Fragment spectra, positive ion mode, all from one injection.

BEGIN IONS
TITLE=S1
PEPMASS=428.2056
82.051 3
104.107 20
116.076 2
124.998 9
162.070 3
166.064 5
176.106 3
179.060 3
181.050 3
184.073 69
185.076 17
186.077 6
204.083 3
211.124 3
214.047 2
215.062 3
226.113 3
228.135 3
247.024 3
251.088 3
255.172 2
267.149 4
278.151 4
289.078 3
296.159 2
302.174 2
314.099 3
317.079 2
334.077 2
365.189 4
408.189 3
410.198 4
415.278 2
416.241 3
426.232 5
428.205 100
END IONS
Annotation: Tentatively the lipid LPC 9:1;O2 (C17H34NO9P, [M+H]+). This scan alone may not settle the call. (p = 0.69). Elutes at 146 s.
Assigned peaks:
m/z 104.107 C5H14NO+
m/z 184.073 C5H15NO4P+
m/z 228.135 C8H23NO4P+
m/z 278.151 C12H25NO4P+
m/z 428.205 precursor

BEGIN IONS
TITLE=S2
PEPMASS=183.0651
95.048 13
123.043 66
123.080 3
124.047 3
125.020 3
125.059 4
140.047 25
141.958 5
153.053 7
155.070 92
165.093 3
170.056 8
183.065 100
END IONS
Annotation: Tentatively Syringaldehyde, COc1cc(C=O)cc(OC)c1O (C9H10O4, [M+H]+). (p = 0.70). Elutes at 142 s.
Structure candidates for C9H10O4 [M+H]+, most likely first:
Syringaldehyde, COc1cc(C=O)cc(OC)c1O: 70%
something else: 30%
Assigned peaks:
m/z 123.043 C7H7O2+ loss of C2H4O2
m/z 125.059 C7H9O2+ loss of C2H2O2
m/z 140.047 C7H8O3+•
m/z 155.070 C8H11O3+ loss of CO
m/z 183.065 precursor

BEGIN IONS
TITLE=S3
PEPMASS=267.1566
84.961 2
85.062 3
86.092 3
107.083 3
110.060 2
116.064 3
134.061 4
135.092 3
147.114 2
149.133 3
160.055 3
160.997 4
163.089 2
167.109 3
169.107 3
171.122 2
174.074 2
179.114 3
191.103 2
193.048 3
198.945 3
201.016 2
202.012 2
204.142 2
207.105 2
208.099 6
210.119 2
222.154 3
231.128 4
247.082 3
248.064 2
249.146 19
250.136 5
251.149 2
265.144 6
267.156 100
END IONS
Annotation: Ion formula probably C13H24NaO4+. This scan alone may not settle the call. Elutes at 142 s.

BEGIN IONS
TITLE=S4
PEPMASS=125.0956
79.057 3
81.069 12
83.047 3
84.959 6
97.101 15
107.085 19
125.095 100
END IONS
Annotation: Ion C8H13O+, likely [M+H]+ of C8H12O; structure open. This scan alone may not settle the call. (p = 0.76). Elutes at 149 s.
Structure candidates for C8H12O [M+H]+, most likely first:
3-propan-2-ylidenecyclopentan-1-one, CC(C)=C1CCC(=O)C1: 4%
3,5-Dimethyl-2-cyclohexen-1-one, CC1=CC(=O)CC(C)C1: 4%
2,4-dimethylcyclohex-2-en-1-one, CC1=CC(C)CCC1=O: 3%
1-(5-methylcyclopenten-1-yl)ethanone, CC(=O)C1=CCCC1C: 3%
2,3-Dimethyl-2-cyclohexen-1-one, CC1=C(C)C(=O)CCC1: 3%
something else: 83%
Assigned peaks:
m/z 97.101 C7H13+ loss of CO
m/z 107.085 C8H11+ loss of H2O
m/z 125.095 precursor

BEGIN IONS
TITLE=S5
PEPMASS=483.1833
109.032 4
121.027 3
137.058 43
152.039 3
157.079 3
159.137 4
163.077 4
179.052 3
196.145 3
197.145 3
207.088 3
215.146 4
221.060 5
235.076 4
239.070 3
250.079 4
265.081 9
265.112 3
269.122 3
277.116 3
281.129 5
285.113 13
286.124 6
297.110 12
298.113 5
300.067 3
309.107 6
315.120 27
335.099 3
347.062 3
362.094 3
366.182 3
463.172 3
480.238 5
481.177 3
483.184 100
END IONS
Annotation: Ion formula probably C21H32NaO11+. This ion alone may not settle the call. Elutes at 141 s.

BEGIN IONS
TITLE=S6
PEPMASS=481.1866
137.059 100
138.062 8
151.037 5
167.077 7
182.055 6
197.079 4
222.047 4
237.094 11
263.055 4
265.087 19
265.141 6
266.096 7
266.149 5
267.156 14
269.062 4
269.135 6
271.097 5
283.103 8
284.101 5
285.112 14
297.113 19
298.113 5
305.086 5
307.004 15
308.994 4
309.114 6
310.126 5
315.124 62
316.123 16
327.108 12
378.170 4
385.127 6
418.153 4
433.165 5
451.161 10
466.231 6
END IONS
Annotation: Ion formula probably C27H29O8+. This scan alone may not settle the call. (p = 0.82). Elutes at 145 s.
Assigned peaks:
m/z 137.059 C8H9O2+
m/z 263.055 C13H11O6+
m/z 271.097 C16H15O4+
m/z 285.112 C17H17O4+
m/z 316.123 C25H16+•
m/z 327.108 C15H19O8+
m/z 385.127 C21H21O7+ loss of C6H8O
m/z 433.165 C26H25O6+ loss of CH4O2

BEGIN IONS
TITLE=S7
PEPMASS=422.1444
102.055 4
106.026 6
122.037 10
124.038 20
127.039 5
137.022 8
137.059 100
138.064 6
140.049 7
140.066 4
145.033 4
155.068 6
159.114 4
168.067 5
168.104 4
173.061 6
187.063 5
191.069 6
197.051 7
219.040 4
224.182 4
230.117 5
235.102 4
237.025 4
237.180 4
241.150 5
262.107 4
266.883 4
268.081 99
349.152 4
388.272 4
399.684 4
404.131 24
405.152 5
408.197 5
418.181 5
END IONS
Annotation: Ion formula probably C20H24NO9+. (p = 0.60). Elutes at 141 s.
Assigned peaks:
m/z 102.055 C4H8NO2+
m/z 124.038 C6H6NO2+
m/z 127.039 C6H7O3+
m/z 137.022 C7H5O3+
m/z 137.059 C8H9O2+
m/z 140.049 C10H6N+
m/z 191.069 C11H11O3+
m/z 230.117 C14H16NO2+
m/z 262.107 C14H16NO4+
m/z 268.081 C12H14NO6+
m/z 404.131 C20H22NO8+ loss of H2O

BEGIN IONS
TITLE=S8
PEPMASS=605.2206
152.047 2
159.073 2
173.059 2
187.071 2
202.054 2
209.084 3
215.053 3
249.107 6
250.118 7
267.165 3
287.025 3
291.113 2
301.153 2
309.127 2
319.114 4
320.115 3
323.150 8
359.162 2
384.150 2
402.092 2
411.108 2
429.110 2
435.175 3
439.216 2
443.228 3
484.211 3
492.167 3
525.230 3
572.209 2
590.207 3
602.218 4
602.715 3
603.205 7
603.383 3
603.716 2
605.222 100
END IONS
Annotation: Composition C28H38NaO13+; not identified further. This scan alone may not settle the call. Elutes at 150 s.

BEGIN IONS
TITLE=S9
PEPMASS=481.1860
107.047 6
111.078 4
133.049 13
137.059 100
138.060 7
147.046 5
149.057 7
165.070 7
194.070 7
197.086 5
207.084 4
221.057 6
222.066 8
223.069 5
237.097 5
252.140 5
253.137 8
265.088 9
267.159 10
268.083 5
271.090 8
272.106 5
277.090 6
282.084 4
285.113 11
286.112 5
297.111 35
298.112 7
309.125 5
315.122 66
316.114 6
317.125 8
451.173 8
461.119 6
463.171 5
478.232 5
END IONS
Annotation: Ion formula probably C27H29O8+. This scan alone may not settle the call. (p = 0.83). Elutes at 143 s.
Assigned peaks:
m/z 133.049 C5H9O4+
m/z 137.059 C8H9O2+
m/z 165.070 C13H9+
m/z 237.097 C9H17O7+
m/z 267.159 C15H23O4+
m/z 277.090 C11H17O8+
m/z 285.113 C17H17O4+
m/z 297.111 C18H17O4+
m/z 315.122 C18H19O5+
m/z 451.173 C26H27O7+ loss of CH2O

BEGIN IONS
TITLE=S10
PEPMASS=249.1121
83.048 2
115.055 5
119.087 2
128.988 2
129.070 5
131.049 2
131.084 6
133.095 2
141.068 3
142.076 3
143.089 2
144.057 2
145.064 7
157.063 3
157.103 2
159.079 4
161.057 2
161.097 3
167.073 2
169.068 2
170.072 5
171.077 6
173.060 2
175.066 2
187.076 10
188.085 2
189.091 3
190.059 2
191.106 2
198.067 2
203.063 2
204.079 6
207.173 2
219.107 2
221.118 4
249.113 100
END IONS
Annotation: Composition C14H17O4+; not identified further. Elutes at 150 s.

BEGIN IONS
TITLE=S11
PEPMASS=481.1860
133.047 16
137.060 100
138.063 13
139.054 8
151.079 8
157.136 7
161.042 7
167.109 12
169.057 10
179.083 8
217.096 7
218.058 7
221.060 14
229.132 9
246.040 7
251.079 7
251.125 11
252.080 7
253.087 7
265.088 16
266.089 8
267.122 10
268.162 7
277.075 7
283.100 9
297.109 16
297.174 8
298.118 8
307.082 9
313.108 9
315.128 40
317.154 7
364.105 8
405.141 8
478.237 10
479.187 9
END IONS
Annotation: Ion formula probably C27H29O8+. This scan alone may not settle the call. Elutes at 140 s.

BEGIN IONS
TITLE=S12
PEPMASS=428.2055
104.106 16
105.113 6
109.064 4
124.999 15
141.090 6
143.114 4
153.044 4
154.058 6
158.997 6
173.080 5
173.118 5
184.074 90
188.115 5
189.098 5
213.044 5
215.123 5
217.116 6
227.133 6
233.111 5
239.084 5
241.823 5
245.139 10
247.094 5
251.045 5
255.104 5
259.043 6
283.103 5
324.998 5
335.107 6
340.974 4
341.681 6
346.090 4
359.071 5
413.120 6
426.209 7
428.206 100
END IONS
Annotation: Tentatively the lipid LPC 9:1;O2 (C17H34NO9P, [M+H]+). This scan alone may not settle the call. (p = 0.69). Elutes at 147 s.
Assigned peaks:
m/z 109.064 C7H9O+
m/z 124.999 C2H6O4P+
m/z 173.080 C8H13O4+
m/z 173.118 C9H17O3+
m/z 184.074 C5H15NO4P+
m/z 245.139 C12H21O5+
m/z 247.094 C7H20O7P+
m/z 428.206 precursor

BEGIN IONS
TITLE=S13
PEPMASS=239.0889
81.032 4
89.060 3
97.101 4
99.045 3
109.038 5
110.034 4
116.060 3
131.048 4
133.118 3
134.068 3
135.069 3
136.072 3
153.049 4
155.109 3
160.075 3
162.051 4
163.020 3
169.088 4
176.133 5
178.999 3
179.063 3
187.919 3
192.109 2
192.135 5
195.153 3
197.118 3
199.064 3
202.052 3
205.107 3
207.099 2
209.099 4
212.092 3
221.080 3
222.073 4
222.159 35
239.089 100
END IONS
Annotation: Ion formula probably C10H16NaO5+. This scan alone may not settle the call. Elutes at 147 s.

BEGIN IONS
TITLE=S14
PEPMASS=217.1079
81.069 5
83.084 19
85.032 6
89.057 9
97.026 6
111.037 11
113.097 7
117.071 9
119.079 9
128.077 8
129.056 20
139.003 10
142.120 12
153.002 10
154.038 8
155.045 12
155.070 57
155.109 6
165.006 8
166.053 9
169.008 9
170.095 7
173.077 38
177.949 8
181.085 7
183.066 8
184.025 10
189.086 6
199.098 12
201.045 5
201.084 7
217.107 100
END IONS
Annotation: Composition C10H17O5+; not identified further. This scan alone may not settle the call. Elutes at 147 s.

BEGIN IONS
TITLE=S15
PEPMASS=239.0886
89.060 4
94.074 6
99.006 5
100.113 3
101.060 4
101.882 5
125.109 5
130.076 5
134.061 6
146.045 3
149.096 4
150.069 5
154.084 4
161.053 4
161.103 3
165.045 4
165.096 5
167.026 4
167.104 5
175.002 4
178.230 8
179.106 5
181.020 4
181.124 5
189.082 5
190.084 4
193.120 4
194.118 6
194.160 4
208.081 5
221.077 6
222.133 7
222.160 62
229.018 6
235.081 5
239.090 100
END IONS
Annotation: Ion formula probably C10H16NaO5+. This scan alone may not settle the call. Elutes at 146 s.

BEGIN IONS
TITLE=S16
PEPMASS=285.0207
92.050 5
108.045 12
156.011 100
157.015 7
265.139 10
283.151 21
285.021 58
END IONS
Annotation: Tentatively Sulfaclozine, Nc1ccc(S(=O)(=O)Nc2cncc(Cl)n2)cc1 or a related isomer (C10H9ClN4O2S, [M+H]+). Class: Benzene and substituted derivatives. This scan alone may not settle the call. (p = 0.56). Elutes at 144 s.
Structure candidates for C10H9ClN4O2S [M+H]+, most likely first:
Sulfachloropyridazine, Nc1ccc(S(=O)(=O)Nc2ccc(Cl)nn2)cc1: 30%
Sulfaclozine, Nc1ccc(S(=O)(=O)Nc2cncc(Cl)n2)cc1: 26%
something else: 44%
Assigned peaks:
m/z 92.050 C6H6N+
m/z 108.045 C6H6NO+
m/z 156.011 C6H6NO2S+
m/z 285.021 precursor
